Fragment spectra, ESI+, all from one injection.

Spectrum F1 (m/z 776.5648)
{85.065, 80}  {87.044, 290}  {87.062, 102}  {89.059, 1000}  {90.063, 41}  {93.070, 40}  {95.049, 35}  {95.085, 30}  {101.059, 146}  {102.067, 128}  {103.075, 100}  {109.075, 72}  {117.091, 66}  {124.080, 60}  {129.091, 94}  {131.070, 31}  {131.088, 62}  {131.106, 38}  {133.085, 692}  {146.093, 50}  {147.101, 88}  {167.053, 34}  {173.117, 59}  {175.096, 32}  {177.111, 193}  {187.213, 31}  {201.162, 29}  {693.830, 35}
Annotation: Low-mass fragments fit 133.085 C6H13O3+, 103.075 C5H11O2+, 101.059 C5H9O2+, 89.059 C4H9O2+, 87.044 C4H7O2+. Commonly read as 133.085 (polyethylene glycol unit), 89.059 (polyethylene glycol unit), though other structures fit. RT = 5.0 min

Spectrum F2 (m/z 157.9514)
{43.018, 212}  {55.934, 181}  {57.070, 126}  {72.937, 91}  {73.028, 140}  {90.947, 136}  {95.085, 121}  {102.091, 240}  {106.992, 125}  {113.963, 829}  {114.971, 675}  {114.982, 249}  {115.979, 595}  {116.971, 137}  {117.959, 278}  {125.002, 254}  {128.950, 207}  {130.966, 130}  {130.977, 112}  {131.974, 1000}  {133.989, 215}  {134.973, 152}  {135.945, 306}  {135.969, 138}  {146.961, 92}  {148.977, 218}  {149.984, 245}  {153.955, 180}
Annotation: Reads as inorganic or metal-containing ion. RT = 5.1 min

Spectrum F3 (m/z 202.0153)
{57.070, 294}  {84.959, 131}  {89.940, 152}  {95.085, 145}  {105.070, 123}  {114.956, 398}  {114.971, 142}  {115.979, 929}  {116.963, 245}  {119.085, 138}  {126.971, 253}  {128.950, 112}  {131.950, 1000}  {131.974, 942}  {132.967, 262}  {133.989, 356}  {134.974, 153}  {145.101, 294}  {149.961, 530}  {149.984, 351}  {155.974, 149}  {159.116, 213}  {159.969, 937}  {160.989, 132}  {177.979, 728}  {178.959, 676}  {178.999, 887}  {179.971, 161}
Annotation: Reads as inorganic or metal-containing ion. RT = 5.1 min

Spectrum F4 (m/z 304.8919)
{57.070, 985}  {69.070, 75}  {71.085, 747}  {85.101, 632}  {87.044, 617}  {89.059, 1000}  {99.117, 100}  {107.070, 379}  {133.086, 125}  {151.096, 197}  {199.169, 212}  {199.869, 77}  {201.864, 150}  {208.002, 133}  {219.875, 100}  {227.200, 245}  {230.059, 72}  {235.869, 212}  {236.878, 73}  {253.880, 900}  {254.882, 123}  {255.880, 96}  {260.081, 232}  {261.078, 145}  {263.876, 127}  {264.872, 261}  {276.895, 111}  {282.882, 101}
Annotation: Reads as metal adduct ion. RT = 5.0 min

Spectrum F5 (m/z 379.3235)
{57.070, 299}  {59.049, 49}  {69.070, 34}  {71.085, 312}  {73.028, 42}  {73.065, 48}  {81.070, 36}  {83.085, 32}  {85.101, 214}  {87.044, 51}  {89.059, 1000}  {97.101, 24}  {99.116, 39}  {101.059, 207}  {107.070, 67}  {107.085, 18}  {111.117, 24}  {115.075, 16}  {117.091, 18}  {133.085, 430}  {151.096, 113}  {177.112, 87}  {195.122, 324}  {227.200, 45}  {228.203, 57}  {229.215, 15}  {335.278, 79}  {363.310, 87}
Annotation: Tentative composition C20H44NO5+. What was isolated is the M+1 isotope of that ion. RT = 4.9 min

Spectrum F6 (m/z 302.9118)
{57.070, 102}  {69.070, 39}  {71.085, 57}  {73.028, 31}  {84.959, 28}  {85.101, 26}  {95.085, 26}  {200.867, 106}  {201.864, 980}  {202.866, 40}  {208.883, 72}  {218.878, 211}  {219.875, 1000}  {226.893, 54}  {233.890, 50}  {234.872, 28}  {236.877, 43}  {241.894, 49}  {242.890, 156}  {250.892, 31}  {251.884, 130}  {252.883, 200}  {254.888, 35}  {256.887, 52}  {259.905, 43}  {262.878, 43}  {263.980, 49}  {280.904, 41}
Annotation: Reads as inorganic or metal-containing ion. RT = 5.1 min

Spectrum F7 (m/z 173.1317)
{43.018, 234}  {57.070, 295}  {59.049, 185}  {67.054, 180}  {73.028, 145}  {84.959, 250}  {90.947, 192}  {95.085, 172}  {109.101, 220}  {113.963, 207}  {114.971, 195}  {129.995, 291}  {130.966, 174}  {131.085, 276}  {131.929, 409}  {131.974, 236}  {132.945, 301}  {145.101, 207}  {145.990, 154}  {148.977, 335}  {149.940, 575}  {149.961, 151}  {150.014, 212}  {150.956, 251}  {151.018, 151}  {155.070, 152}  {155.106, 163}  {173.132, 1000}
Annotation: Tentative composition C13H17+. Another ion of the same compound would help confirm this. Much of the strong signal is not assigned to this ion. RT = 4.9 min

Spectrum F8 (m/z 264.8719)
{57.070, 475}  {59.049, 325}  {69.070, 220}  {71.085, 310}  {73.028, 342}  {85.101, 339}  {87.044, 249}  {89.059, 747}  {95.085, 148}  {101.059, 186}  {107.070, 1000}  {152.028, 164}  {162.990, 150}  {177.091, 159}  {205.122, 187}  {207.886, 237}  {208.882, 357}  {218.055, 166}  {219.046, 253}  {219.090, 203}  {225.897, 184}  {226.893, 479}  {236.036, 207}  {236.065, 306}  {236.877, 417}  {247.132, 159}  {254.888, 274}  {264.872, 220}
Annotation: Losses from the precursor: CO to 236.877. Low-mass fragments fit 59.049 C3H7O+, 57.070 C4H9+. RT = 5.0 min

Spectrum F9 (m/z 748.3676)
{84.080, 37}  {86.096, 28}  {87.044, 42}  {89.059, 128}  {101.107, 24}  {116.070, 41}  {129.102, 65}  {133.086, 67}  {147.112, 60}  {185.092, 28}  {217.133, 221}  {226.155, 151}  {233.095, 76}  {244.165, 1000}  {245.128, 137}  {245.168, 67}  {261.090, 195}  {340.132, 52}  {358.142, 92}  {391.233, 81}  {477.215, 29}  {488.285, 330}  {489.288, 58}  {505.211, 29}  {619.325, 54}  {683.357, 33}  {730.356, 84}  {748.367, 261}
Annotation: Assigned ions: 245.128 C14H17N2O2+, 244.165 C11H22N3O3+, 226.155 C11H20N3O2+, 217.133 C13H17N2O+. Tentatively CSCCC(NC(=O)C(N)CCC(=O)O)C(=O)N1CCCC1C(=O)NC(Cc1ccccc1)C(=O)N1CCCC1C(=O)NC(CCCCN)C(=O)O or a related isomer (C35H53N7O9S, [M+H]+). RT = 5.2 min.
Candidates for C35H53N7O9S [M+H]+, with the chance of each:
  CSCCC(NC(=O)C(N)CCC(=O)O)C(=O)N1CCCC1C(=O)NC(Cc1ccccc1)C(=O)N1CCCC1C(=O)NC(CCCCN)C(=O)O, p=44%
  other, p=56%

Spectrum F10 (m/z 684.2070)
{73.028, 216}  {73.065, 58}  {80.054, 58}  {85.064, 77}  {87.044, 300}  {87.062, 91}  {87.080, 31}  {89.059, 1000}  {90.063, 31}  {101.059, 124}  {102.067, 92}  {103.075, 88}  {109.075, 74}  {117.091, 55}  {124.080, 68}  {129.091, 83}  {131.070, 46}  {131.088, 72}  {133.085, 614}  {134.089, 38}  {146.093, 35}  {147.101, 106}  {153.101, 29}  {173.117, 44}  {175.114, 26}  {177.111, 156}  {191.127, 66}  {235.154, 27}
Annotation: Formula candidates: C25H38N3O19+ 0.26. Low-mass fragments fit 133.085 C6H13O3+, 101.059 C5H9O2+, 89.059 C4H9O2+, 87.044 C4H7O2+, 73.028 C3H5O2+. Commonly read as 133.085 (polyethylene glycol unit), 89.059 (polyethylene glycol unit), though other structures fit. RT = 4.9 min

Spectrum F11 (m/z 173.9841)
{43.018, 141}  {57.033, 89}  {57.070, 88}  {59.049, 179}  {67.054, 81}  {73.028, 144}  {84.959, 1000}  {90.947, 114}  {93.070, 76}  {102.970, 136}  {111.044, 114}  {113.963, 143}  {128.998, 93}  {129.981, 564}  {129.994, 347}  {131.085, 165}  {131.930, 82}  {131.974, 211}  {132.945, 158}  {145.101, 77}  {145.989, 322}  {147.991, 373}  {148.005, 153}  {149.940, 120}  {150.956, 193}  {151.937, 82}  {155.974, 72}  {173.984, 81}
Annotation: Losses from the precursor: CO to 145.989, C2H2O to 131.974, CO2 to 129.994, C2H4O2 to 113.963. Low-mass fragments fit 43.018 C2H3O+. RT = 5.0 min

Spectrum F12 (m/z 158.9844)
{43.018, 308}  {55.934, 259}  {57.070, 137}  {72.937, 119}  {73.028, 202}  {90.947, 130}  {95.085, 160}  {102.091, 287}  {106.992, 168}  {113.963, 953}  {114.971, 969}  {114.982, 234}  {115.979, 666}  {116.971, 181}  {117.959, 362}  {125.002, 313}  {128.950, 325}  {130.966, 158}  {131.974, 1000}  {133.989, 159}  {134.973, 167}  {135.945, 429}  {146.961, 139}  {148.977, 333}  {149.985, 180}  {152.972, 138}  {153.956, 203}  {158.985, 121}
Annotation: Reads as iron adduct ion (FeC3H7N2O2+). RT = 4.9 min

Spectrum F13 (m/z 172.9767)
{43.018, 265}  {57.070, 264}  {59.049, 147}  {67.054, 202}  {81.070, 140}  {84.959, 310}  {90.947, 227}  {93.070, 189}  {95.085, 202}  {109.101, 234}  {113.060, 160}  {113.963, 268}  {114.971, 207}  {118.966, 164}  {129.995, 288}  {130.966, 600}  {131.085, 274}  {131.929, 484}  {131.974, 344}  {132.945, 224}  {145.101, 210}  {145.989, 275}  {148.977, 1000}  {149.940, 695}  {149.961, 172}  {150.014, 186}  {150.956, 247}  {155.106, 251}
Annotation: Reads as iron adduct ion (FeC5H6N2Na+). This scan alone may not settle the call. RT = 4.9 min

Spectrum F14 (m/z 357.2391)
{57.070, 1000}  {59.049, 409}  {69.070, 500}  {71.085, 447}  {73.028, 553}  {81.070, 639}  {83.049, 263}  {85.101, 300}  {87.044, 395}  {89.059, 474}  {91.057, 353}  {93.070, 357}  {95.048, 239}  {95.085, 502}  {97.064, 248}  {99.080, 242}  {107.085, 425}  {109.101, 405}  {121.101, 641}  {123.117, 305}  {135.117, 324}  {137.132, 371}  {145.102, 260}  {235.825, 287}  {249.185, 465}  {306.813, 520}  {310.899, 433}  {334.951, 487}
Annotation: Tentative composition C18H38KO4+. Another ion of the same compound would help confirm this. RT = 5.0 min

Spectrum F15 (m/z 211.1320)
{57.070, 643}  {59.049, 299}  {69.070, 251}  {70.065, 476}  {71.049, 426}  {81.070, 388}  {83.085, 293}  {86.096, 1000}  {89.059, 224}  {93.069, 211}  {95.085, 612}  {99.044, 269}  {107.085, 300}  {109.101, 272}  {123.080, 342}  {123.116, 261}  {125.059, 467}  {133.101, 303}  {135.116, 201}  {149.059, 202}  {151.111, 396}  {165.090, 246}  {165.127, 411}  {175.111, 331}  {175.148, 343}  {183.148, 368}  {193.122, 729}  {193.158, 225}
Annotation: Losses from the precursor: H2O to 193.122, 2 H2O to 175.111, CH2O2 to 165.127, C2H4O2 to 151.111. Low-mass fragments fit 125.059 C7H9O2+, 95.085 C7H11+, 86.096 C5H12N+, 71.049 C4H7O+, 57.070 C4H9+. Commonly read as 86.096 (leucine or isoleucine immonium), though other structures fit. RT = 4.9 min

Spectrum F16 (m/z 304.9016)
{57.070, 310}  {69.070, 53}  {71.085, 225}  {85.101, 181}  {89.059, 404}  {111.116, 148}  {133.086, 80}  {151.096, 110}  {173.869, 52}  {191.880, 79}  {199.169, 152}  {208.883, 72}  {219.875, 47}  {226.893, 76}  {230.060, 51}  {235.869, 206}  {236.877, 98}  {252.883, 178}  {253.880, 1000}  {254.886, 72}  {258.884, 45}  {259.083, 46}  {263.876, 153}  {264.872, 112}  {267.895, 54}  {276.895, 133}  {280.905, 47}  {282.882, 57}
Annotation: Reads as inorganic or metal-containing ion. RT = 5.1 min

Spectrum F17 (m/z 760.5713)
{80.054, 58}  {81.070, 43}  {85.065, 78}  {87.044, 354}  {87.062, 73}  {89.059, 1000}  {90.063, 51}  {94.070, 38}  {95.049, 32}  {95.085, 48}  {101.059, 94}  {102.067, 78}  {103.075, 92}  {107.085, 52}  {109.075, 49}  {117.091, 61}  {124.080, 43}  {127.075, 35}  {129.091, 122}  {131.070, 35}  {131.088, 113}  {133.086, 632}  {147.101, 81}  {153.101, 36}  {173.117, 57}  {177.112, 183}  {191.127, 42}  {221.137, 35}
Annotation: Low-mass fragments fit 133.086 C6H13O3+, 129.091 C7H13O2+, 101.059 C5H9O2+, 89.059 C4H9O2+, 87.044 C4H7O2+. Commonly read as 133.086 (polyethylene glycol unit), 89.059 (polyethylene glycol unit), though other structures fit. RT = 5.0 min

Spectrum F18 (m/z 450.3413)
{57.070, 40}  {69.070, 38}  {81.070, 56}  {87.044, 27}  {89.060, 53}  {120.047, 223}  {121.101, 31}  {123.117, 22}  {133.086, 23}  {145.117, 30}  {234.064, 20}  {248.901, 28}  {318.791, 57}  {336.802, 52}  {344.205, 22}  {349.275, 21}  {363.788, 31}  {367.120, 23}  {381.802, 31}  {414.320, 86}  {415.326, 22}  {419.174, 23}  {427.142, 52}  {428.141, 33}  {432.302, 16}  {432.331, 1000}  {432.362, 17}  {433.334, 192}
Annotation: Formula candidates: C23H48NO7+ 0.87. The first would be C23H47NO7 as [M+H]+. Assuming C23H48NO7+: fragment formulas: 432.331 C23H46NO6+, 414.320 C23H44NO5+, 89.060 C4H9O2+, 81.070 C6H9+, 57.070 C4H9+. Losses from the precursor: H2O to 432.331. RT = 5.0 min

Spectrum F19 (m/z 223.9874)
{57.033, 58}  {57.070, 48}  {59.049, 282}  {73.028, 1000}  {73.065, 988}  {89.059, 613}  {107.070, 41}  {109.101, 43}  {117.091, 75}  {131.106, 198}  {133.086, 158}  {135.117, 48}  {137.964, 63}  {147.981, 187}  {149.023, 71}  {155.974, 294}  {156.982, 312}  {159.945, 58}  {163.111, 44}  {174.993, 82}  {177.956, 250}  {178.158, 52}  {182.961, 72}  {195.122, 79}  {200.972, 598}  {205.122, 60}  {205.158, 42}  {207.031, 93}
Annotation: Low-mass fragments fit 73.028 C3H5O2+, 57.033 C3H5O+. RT = 5.1 min

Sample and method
Species: Archangium primigenium
Acquired on: Orbitrap Fusion
Method: Orbitrap Fusion
Title: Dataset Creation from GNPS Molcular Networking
Keywords: Archangium
